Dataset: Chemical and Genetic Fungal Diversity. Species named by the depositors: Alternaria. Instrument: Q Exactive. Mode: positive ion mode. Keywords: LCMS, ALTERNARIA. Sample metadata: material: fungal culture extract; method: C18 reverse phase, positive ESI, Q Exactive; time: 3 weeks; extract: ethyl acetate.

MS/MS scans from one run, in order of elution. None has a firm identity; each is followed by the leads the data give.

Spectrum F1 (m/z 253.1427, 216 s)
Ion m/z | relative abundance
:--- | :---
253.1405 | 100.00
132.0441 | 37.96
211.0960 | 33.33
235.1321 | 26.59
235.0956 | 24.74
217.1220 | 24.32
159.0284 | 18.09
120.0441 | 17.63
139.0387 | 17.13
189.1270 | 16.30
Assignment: Losses from the precursor: H2O to 235.1321, 2 H2O to 217.1220, C3H6 to 211.0960, CH2O2 + H2O to 189.1270. Fragments with one fitting formula: 139.0387 C7H7O3+. No confident formula. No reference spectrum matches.

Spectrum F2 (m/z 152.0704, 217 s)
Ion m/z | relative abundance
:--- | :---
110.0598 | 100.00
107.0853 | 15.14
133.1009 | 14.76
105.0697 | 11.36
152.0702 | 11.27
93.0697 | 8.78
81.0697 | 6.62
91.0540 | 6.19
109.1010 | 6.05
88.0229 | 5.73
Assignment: C8H10NO2+; most likely C8H9NO2 as [M+H]+. No structure assigned. Confidence 0.81.
Fragment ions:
152.0702 = C8H10NO2+ (precursor)
110.0598 = C6H8NO+ (loss of C2H2O)
93.0697 = C7H9+ (loss of CHNO2)
91.0540 = C7H7+ (loss of CH3NO2)
81.0697 = C6H9+ (loss of C2HNO2)
Structure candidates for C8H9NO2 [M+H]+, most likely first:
35% Acetaminophen, CC(=O)Nc1ccc(O)cc1
5% 3-Acetamidophenol, CC(=O)Nc1cccc(O)c1
5% 1H-azepin-2-yl acetate, CC(=O)OC1=CC=CC=CN1
55% other

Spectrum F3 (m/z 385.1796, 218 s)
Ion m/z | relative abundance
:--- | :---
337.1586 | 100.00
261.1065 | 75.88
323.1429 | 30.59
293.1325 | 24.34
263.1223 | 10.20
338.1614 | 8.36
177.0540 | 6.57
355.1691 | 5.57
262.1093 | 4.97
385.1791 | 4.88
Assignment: Ion formula probably C13H26N6NaO6+. Confidence 0.67.
Fragment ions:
385.1791 = C13H26N6NaO6+ (precursor)
355.1691 = C12H24N6NaO5+ (loss of CH2O)
337.1586 = C12H22N6NaO4+ (loss of CH4O2)
323.1429 = C11H20N6NaO4+ (loss of C2H6O2)
293.1325 = C10H18N6NaO3+ (loss of C3H8O3)
261.1065 = C8H15N5O5+•
Structure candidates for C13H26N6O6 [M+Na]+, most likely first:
32% COCN(COC)c1nc(N(CO)CO)nc(N(COC)COC)n1
12% COCN(CO)c1nc(N(CO)COC)nc(N(COC)COC)n1
56% other

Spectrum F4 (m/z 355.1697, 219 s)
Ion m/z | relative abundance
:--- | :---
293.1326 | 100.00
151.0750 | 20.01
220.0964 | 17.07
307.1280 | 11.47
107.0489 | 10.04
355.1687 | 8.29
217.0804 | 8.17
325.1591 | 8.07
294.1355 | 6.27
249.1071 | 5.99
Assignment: Ion formula probably C12H24N6NaO5+. Confidence 0.67.
Fragment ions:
355.1687 = C12H24N6NaO5+ (precursor)
325.1591 = C11H22N6NaO4+ (loss of CH2O)
293.1326 = C10H18N6NaO3+ (loss of C2H6O2)
249.1071 = C8H14N6NaO2+
107.0489 = C7H7O+
Structure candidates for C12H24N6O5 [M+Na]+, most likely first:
20% COCN(COC)c1nc(NCO)nc(N(COC)COC)n1
15% COCNc1nc(N(CO)COC)nc(N(COC)COC)n1
65% other

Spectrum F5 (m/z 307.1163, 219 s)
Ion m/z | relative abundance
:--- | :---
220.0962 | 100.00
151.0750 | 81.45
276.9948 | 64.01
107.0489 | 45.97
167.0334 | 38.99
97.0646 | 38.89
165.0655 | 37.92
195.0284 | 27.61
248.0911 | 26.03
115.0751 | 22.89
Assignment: Ion formula probably C16H19O6+. A better scan would help confirm this. Confidence 0.76.
Fragment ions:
195.0284 = C9H7O5+
167.0334 = C8H7O4+
151.0750 = C9H11O2+
115.0751 = C6H11O2+
107.0489 = C7H7O+
97.0646 = C6H9O+

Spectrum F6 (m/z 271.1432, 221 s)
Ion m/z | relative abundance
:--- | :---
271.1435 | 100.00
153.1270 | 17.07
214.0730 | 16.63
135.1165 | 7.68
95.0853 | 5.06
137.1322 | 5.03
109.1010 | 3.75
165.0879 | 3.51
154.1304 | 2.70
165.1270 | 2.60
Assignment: Ion formula probably C16H19N2O2+. A better scan would help confirm this. Confidence 0.77.
Fragment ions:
271.1435 = C16H19N2O2+ (precursor)
214.0730 = C12H10N2O2+•
135.1165 = C10H15+
109.1010 = C8H13+
95.0853 = C7H11+
Structure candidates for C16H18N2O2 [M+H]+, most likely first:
32% Quinolactacin A, CCC(C)C1N=C(O)c2c1n(C)c1ccccc1c2=O
17% Quinocitrinine B, CCC(C)C1NC(=O)c2cc3ccc(=O)cc-3n(C)c21
51% other

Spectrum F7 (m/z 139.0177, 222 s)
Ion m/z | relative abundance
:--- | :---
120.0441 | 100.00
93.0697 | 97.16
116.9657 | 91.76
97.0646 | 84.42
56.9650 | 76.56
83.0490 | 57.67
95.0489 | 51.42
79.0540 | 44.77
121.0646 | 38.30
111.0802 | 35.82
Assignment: No confident formula. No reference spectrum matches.

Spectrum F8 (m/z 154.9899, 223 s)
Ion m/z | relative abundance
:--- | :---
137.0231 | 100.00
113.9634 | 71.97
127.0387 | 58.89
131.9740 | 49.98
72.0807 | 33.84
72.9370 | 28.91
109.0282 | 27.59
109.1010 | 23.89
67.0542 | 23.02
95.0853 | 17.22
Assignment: Probably not a sample metabolite as such: iron adduct ion, FeC4H7N2O+. Confidence 0.93.

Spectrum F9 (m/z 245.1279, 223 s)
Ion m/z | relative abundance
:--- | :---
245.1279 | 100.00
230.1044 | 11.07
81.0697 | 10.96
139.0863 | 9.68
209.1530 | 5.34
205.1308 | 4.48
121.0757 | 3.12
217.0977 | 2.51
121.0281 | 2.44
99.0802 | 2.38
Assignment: Ion formula probably C14H17N2O2+. Confidence 0.86.
Fragment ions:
245.1279 = C14H17N2O2+ (precursor)
230.1044 = C13H14N2O2+•
217.0977 = C12H13N2O2+ (loss of C2H4)
139.0863 = C7H11N2O+
121.0757 = C7H9N2+
121.0281 = C7H5O2+
99.0802 = C6H11O+
81.0697 = C6H9+

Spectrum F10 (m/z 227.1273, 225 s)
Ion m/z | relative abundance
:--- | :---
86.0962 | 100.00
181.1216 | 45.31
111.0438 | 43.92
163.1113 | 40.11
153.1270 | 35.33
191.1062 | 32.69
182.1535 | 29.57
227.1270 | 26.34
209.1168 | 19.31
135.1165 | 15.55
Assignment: Losses from the precursor: 2 H2O to 191.1062, CH2O2 to 181.1216, CH2O2 + H2O to 163.1113, C2H2O3 to 153.1270. Fragments with one fitting formula: 163.1113 C11H15O+, 153.1270 C10H17O+, 135.1165 C10H15+, 111.0438 C6H7O2+, 86.0962 C5H12N+. No confident formula. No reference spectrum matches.

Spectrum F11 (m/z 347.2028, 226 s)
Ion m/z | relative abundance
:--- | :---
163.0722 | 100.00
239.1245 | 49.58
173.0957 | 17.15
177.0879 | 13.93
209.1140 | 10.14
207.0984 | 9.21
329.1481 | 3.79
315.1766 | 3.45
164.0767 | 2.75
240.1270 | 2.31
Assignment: Tentatively COCNc1nc(N(COC)COC)nc(N(COC)COC)n1 (C13H26N6O5, [M+H]+). Class: Triazines. Confidence 0.69.
Fragment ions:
177.0879 = C7H9N6+
163.0722 = C6H7N6+
Structure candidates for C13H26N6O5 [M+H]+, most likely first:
69% COCNc1nc(N(COC)COC)nc(N(COC)COC)n1
31% other

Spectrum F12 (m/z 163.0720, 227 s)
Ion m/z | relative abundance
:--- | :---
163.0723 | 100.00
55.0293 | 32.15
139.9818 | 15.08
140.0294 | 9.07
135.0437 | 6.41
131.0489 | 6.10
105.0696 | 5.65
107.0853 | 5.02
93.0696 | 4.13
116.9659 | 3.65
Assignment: Fragments with one fitting formula: 107.0853 C8H11+, 93.0696 C7H9+, 55.0293 C2H3N2+. No confident formula. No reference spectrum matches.

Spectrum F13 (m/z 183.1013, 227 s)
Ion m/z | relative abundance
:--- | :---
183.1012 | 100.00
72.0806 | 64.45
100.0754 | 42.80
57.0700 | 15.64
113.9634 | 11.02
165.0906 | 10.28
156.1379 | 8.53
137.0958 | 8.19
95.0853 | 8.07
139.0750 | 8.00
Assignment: Composition C10H15O3+; not identified further.

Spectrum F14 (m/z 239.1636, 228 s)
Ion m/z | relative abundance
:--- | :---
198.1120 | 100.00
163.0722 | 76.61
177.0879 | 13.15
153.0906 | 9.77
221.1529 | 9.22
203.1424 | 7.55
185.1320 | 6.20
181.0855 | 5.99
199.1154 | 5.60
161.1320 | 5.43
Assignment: Ion formula probably C14H23O3+. Much of the strong signal is not assigned to this ion.

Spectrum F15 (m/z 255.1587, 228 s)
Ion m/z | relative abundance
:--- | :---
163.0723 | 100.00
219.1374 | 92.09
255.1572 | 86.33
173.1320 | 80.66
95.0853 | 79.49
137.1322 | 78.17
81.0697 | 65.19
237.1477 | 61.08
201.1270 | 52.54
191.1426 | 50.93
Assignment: Composition C14H23O4+; not identified further. Confidence 1.00.
Fragment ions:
255.1572 = C14H23O4+ (precursor)
237.1477 = C14H21O3+ (loss of H2O)
219.1374 = C14H19O2+ (loss of 2 H2O)
201.1270 = C14H17O+ (loss of 3 H2O)
191.1426 = C13H19O+ (loss of CH2O2 + H2O)
173.1320 = C13H17+ (loss of CH6O4)
137.1322 = C10H17+
95.0853 = C7H11+
81.0697 = C6H9+

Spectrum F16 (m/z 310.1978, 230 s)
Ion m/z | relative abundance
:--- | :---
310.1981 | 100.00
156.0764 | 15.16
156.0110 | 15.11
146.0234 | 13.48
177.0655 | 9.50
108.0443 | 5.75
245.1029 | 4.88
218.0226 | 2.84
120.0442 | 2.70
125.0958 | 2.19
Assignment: Composition C15H29NNaO4+; not identified further. This ion alone may not settle the call.

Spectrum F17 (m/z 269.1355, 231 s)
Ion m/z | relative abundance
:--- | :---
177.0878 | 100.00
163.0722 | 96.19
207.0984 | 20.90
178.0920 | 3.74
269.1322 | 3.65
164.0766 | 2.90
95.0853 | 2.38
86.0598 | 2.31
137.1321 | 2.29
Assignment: Ion formula probably C12H22NaO5+. This ion alone may not settle the call. Confidence 0.90.
Fragment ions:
269.1322 = C12H22NaO5+ (precursor)
207.0984 = C10H16NaO3+ (loss of C2H6O2)
177.0878 = C9H14NaO2+ (loss of C3H8O3)
163.0722 = C8H12NaO2+

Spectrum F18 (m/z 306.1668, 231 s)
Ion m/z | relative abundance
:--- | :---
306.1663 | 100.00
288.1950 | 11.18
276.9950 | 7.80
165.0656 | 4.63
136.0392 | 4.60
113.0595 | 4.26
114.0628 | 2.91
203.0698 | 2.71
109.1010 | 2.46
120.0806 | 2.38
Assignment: Ion formula probably C15H25NNaO4+. A better scan would help confirm this.

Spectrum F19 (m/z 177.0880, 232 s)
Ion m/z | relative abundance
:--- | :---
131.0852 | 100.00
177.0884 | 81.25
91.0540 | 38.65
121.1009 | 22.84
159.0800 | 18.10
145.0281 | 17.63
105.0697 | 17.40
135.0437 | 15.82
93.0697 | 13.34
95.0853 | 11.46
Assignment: Ion formula probably C7H9N6+. A better scan would help confirm this.

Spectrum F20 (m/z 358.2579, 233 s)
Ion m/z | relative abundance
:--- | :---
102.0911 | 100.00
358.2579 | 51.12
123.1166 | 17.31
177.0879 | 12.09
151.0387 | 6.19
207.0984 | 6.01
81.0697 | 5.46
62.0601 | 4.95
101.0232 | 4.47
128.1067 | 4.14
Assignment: Ion formula probably C19H36NO5+. Confidence 0.61.
Fragment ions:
358.2579 = C19H36NO5+ (precursor)
151.0387 = C8H7O3+
128.1067 = C7H14NO+
123.1166 = C9H15+
102.0911 = C5H12NO+
101.0232 = C4H5O3+
81.0697 = C6H9+
62.0601 = C2H8NO+
Structure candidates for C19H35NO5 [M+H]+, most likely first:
12% CCCCOC(=O)CCC(=O)OC1CC(C)(C)N(CCO)C(C)(C)C1 (in silico)
88% other

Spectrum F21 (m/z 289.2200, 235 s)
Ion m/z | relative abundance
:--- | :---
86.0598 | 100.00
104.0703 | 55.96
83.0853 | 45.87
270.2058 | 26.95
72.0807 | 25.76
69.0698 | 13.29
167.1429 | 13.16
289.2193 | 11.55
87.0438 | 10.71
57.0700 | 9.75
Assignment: Fragments with one fitting formula: 87.0438 C4H7O2+, 86.0598 C4H8NO+, 83.0853 C6H11+, 72.0807 C4H10N+, 69.0698 C5H9+, 57.0700 C4H9+. No confident formula. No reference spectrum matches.

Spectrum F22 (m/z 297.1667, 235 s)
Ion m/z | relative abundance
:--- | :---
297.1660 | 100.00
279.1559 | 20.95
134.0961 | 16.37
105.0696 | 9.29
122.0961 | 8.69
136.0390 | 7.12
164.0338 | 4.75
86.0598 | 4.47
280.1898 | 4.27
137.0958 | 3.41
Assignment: Losses from the precursor: H2O to 279.1559. Fragments with one fitting formula: 134.0961 C9H12N+, 122.0961 C8H12N+, 105.0696 C8H9+, 86.0598 C4H8NO+. No confident formula. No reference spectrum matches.

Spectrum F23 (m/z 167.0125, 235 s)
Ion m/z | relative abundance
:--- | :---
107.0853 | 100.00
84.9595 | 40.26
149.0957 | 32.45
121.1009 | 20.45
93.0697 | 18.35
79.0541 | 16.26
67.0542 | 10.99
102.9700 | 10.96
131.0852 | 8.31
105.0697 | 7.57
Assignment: Probably not a sample metabolite as such: calcium adduct ion, CaC5H7N2O2+. A better scan would help confirm this. Confidence 0.74.

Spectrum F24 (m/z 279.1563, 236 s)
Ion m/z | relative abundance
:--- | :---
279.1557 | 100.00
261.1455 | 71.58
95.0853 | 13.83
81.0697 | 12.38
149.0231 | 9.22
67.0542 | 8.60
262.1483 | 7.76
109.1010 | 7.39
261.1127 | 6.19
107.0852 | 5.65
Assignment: Ion formula probably C14H24NaO4+. Confidence 0.60.
Fragment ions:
279.1557 = C14H24NaO4+ (precursor)
261.1455 = C14H22NaO3+ (loss of H2O)
109.1010 = C8H13+
107.0852 = C8H11+
95.0853 = C7H11+
81.0697 = C6H9+
67.0542 = C5H7+

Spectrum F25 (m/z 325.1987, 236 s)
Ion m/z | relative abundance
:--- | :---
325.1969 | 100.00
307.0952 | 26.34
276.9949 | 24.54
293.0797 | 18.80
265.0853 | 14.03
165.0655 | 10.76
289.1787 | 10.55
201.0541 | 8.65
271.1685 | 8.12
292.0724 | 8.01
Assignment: Losses from the precursor: 2 H2O to 289.1787. No confident formula. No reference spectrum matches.

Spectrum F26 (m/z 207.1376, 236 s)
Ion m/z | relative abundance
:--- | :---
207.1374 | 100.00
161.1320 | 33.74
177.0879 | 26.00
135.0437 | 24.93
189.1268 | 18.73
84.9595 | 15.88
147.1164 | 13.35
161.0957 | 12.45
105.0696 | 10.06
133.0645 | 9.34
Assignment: Losses from the precursor: H2O to 189.1268, CH2O2 to 161.1320, C2H6O to 161.0957, C2H4O2 to 147.1164. Fragments with one fitting formula: 161.1320 C12H17+, 147.1164 C11H15+, 105.0696 C8H9+. No confident formula. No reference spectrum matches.

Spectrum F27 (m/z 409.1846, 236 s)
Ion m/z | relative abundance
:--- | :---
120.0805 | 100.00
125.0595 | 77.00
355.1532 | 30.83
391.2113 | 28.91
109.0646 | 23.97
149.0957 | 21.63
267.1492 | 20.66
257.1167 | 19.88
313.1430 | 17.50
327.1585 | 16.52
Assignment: Losses from the precursor: 3 H2O to 355.1532. Fragments with one fitting formula: 149.0957 C10H13O+, 125.0595 C7H9O2+, 120.0805 C8H10N+, 109.0646 C7H9O+. No confident formula. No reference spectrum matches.

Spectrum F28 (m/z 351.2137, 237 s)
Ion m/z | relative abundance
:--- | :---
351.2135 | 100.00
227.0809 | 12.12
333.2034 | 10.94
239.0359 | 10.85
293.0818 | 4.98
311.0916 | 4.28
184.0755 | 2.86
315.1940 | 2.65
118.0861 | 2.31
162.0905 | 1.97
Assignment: Losses from the precursor: H2O to 333.2034. Fragments with one fitting formula: 162.0905 C10H12NO+, 118.0861 C5H12NO2+. No confident formula. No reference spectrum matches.

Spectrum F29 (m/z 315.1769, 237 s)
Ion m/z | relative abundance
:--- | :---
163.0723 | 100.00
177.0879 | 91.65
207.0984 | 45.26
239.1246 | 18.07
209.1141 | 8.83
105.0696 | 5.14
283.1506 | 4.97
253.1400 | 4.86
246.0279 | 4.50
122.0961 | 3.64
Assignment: Ion formula probably C12H23N6O4+. This ion alone may not settle the call.

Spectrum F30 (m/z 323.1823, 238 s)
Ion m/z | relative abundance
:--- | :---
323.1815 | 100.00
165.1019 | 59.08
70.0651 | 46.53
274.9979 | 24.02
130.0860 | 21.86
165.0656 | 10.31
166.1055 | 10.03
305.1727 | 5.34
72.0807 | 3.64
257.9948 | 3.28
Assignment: Fragments with one fitting formula: 165.1019 C9H13N2O+, 130.0860 C6H12NO2+, 72.0807 C4H10N+, 70.0651 C4H8N+. No confident formula. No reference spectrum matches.

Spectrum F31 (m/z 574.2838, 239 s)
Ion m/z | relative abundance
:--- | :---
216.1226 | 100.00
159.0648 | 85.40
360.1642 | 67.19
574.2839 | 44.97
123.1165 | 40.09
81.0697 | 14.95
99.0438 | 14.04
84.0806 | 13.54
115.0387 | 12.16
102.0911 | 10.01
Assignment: Ion formula probably C27H44NO12+. Confidence 0.78.
Fragment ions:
574.2839 = C27H44NO12+ (precursor)
360.1642 = C16H26NO8+
216.1226 = C10H18NO4+
159.0648 = C7H11O4+
123.1165 = C9H15+
115.0387 = C5H7O3+
102.0911 = C5H12NO+
99.0438 = C5H7O2+
84.0806 = C5H10N+
81.0697 = C6H9+

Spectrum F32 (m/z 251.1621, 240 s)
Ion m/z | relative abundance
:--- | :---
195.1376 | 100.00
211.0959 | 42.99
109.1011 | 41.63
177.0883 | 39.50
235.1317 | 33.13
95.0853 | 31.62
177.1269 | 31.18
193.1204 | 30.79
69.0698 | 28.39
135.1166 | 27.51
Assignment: Ion formula probably C13H24NaO3+. This ion alone may not settle the call. Confidence 0.78.
Fragment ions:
195.1376 = C12H19O2+ (loss of CH5NaO)
193.1204 = C10H18NaO2+ (loss of C3H6O)
177.1269 = C12H17O+ (loss of CH7NaO2)
177.0883 = C9H14NaO2+ (loss of C4H10O)
135.1166 = C10H15+
109.1011 = C8H13+
95.0853 = C7H11+
69.0698 = C5H9+

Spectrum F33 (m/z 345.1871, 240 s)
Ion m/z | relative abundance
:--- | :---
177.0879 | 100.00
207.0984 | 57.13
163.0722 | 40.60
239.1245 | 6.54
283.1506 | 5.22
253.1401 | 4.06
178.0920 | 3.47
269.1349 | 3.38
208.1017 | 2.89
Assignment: Ion formula probably C13H25N6O5+. This ion alone may not settle the call. Confidence 0.75.
Fragment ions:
283.1506 = C11H19N6O3+ (loss of C2H6O2)
253.1401 = C10H17N6O2+ (loss of C3H8O3)
239.1245 = C9H15N6O2+
177.0879 = C7H9N6+
163.0722 = C6H7N6+

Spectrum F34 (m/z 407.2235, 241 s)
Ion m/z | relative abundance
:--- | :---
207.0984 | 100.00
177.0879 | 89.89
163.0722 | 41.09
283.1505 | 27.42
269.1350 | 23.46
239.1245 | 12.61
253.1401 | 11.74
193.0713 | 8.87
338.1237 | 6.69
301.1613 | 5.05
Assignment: C15H31N6O7+; most likely C15H30N6O7 as [M+H]+. No structure assigned. Confidence 0.75.
Fragment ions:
301.1613 = C11H21N6O4+
207.0984 = C8H11N6O+
193.0713 = C8H9N4O2+
177.0879 = C7H9N6+
163.0722 = C6H7N6+
Structure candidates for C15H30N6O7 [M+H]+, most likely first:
49% COCOCN(COC)c1nc(N(CO)COC)nc(N(COC)COC)n1
51% other
